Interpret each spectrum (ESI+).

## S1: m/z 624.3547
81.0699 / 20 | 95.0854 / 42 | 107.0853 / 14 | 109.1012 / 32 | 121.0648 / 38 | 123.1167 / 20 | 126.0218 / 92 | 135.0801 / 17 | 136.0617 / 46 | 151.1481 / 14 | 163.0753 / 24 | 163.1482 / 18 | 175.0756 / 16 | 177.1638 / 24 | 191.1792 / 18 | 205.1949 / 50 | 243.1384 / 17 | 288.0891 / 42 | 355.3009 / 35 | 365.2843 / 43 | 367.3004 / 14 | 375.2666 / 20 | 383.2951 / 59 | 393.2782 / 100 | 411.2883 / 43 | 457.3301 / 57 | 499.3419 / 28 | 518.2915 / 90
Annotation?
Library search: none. No confident formula. Fragments with one fitting formula: 163.1482 C12H19+, 151.1481 C11H19+, 136.0617 C5H6N5+, 121.0648 C8H9O+, 109.1012 C8H13+, 107.0853 C8H11+, 95.0854 C7H11+, 81.0699 C6H9+. Often a marker: 136.0617 (protonated adenine); isomers are possible. Eluted at 390 s.

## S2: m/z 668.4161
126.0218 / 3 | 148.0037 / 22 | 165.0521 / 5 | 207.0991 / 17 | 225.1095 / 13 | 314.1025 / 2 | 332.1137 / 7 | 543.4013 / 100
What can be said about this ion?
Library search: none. Candidate ion formulas, none certain: C34H63NNaO8S+ (100% of fragment height). Eluted at 398 s.

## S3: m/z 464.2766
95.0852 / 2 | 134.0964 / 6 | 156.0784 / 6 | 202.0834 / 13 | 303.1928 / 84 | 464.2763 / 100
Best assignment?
Tentative composition C27H39NNaO4+. Eluted at 400 s.
Peak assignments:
134.0964 = C9H12N+
156.0784 = C9H11NNa+
202.0834 = C10H13NNaO2+
303.1928 = C17H28NaO3+ (C10H11NO lost)
464.2763 = C27H39NNaO4+ (precursor)

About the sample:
Source given for the study: environmental samples
Mass spectrometer: Q Exactive
Preparation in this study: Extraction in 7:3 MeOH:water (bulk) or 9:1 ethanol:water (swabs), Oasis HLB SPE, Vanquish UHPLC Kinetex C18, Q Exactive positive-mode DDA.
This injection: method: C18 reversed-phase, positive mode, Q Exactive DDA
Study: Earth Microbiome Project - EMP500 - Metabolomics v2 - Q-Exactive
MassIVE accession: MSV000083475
